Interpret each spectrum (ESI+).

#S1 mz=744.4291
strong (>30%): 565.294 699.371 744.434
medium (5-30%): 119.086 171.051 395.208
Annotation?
Neutral losses: C2H7N to 699.371. By mass alone: 119.086 C9H11+. Elutes at 35.8 min.

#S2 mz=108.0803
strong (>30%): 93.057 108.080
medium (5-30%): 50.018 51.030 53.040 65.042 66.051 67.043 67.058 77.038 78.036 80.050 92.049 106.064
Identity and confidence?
Neutral losses: C2H4 to 80.050, CH5N to 77.038. By mass alone: 92.049 C6H6N+, 80.050 C5H6N+, 53.040 C4H5+. Elutes at 34.8 min.

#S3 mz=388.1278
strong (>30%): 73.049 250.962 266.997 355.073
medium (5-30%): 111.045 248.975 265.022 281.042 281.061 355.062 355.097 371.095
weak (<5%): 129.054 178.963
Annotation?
Reads as siloxane background ion. Estimated probability 0.95. Elutes at 36.1 min.

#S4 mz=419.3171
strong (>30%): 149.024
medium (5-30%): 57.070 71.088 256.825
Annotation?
Likely formula C26H42O4 ([M+H]+, ion C26H43O4+). Likely class: Benzene and substituted derivatives. Estimated probability 0.73. Elutes at 36.1 min.
Possible structures for C26H42O4 [M+H]+ (probability): Diisononyl phthalate, CC(C)CCCCCCOC(=O)c1ccccc1C(=O)OCCCCCCC(C)C 0.26; other 0.74
Peaks: 57.070 = C4H9+; 149.024 = C8H5O3+

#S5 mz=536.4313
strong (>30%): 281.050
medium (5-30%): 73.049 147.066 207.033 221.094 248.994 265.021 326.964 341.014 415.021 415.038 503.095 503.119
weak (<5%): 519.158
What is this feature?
Reads as siloxane background ion. Estimated probability 0.95. Elutes at 35.1 min.

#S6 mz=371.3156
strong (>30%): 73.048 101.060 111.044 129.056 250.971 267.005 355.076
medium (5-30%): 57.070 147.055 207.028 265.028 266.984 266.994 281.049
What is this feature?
Tentative composition C22H43O4+. Some main peaks are unassigned, so the spectrum may be mixed. Elutes at 36.0 min.

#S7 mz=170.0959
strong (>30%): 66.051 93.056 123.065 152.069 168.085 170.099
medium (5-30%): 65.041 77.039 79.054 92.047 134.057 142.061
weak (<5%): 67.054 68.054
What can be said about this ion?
By mass alone: 79.054 C6H7+, 77.039 C6H5+. Elutes at 36.1 min.

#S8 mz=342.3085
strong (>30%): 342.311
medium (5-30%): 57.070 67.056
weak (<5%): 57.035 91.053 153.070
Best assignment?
Tentative composition C21H41O3+. The selected precursor is its M+1 isotope peak. Estimated probability 0.87. Elutes at 35.4 min.

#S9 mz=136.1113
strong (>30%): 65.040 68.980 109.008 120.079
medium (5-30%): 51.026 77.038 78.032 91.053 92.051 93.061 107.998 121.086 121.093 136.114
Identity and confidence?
The ion is C9H14N+. Elutes at 34.9 min.

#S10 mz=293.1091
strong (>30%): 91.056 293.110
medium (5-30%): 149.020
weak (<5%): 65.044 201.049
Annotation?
Tentative composition C19H18OP+. This spectrum alone may not be enough to confirm it. Elutes at 36.1 min.

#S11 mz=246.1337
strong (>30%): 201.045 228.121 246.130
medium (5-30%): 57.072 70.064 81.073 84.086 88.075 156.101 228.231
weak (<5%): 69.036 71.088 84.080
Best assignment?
By mass alone: 88.075 C4H10NO+, 70.064 C4H8N+. Elutes at 36.1 min.

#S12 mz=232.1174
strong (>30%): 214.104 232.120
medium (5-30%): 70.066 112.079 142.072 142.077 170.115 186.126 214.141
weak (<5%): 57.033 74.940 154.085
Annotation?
Tentative composition C10H18NO5+. This spectrum alone may not be enough to confirm it. Elutes at 34.9 min.

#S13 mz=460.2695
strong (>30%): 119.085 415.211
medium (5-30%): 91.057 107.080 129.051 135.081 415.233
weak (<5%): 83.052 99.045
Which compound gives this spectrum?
Tentative composition C26H38NO6+. Estimated probability 0.59. Elutes at 36.1 min.
Peaks: 119.085 = C9H11+; 135.081 = C9H11O+; 415.211 = C24H31O6+ (C2H7N lost)

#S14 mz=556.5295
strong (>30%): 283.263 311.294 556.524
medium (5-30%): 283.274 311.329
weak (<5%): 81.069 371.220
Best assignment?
Candidate ion formulas, none certain: C34H70NO4+ (score 0.81, explains 75%). Assuming C34H70NO4+: fragment formulas: 311.329 C21H43O+, 311.294 C20H39O2+, 283.263 C18H35O2+. Elutes at 35.2 min.

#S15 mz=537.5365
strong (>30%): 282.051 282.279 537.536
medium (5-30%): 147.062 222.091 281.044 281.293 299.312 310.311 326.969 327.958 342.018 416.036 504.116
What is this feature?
Likely formula C34H68N2O2 ([M+H]+, ion C34H69N2O2+). Elutes at 36.0 min.

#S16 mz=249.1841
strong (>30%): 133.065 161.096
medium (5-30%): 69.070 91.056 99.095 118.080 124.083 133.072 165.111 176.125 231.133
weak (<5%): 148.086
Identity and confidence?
Tentative composition C16H25O2+. This spectrum alone may not be enough to confirm it. Estimated probability 0.80. Elutes at 34.9 min.
Peaks: 69.070 = C5H9+; 133.065 = C9H9O+; 161.096 = C11H13O+ (C5H12O lost)

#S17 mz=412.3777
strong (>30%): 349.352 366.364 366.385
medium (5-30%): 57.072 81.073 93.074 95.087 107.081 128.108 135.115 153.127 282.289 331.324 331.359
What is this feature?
Tentative composition C25H50NO3+. Elutes at 35.6 min.

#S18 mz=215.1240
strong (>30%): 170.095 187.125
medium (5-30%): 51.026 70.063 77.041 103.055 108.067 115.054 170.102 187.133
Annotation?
Neutral losses: CH3NO to 170.102. Elutes at 34.8 min.

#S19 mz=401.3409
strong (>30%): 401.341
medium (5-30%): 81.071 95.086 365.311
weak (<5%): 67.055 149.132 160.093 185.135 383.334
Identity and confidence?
The ion is C27H45O2+. Likely class: Steroids and steroid derivatives. Estimated probability 0.99. Elutes at 36.1 min.
Peaks: 67.055 = C5H7+; 81.071 = C6H9+; 95.086 = C7H11+; 149.132 = C11H17+; 383.334 = C27H43O+ (H2O lost); 401.341 = precursor

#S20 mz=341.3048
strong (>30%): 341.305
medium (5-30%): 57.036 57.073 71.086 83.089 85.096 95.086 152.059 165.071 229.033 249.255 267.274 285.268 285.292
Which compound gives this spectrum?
The ion is C21H41O3+. Elutes at 35.4 min.

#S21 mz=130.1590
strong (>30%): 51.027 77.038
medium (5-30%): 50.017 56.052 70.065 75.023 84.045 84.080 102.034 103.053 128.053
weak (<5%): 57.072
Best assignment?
The ion is C8H20N+. Some main peaks are unassigned, so the spectrum may be mixed. Elutes at 36.1 min.

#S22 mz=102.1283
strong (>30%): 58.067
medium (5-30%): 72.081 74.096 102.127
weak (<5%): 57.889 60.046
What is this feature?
Neutral losses: C2H4 to 74.096. By mass alone: 74.096 C4H12N+, 72.081 C4H10N+. Elutes at 36.2 min.

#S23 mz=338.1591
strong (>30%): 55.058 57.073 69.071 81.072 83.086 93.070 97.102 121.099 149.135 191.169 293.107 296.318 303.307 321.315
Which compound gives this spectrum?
Tentative composition C17H24NO6+. Elutes at 35.7 min.

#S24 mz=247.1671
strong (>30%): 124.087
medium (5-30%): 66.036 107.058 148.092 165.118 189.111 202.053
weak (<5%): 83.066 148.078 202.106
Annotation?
Tentative composition C12H19N6+. This spectrum alone may not be enough to confirm it. Estimated probability 0.71. Elutes at 36.1 min.
Peaks: 124.087 = C6H10N3+

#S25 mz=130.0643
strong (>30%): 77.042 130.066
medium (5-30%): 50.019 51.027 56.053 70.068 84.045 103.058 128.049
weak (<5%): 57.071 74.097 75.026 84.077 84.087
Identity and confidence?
Tentative composition C9H8N+. This spectrum alone may not be enough to confirm it. Elutes at 34.8 min.

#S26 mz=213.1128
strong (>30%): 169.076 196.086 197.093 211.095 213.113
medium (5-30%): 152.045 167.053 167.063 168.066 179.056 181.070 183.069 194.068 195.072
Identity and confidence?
Likely formula C12H12N4 ([M+H]+, ion C12H13N4+). Elutes at 36.1 min.

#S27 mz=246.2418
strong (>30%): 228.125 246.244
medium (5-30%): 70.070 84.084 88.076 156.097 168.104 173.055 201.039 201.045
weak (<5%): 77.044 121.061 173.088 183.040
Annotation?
Tentative composition C14H32NO2+. Elutes at 36.1 min.

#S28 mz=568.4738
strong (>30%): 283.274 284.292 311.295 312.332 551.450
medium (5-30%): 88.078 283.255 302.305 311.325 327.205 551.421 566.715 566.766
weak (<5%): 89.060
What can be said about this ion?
Tentative composition C30H66NO8+. This spectrum alone may not be enough to confirm it. Elutes at 35.8 min.

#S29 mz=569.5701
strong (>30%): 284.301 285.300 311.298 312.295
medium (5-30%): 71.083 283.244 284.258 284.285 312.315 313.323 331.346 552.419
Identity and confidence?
Tentative composition C36H74NO3+. The selected precursor is its M+1 isotope peak. Elutes at 35.8 min.

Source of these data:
Source given for the study: vinegar
Mass spectrometer: Agilent 5977B,  TripleTOF5600
Material: commercial vinegar
Data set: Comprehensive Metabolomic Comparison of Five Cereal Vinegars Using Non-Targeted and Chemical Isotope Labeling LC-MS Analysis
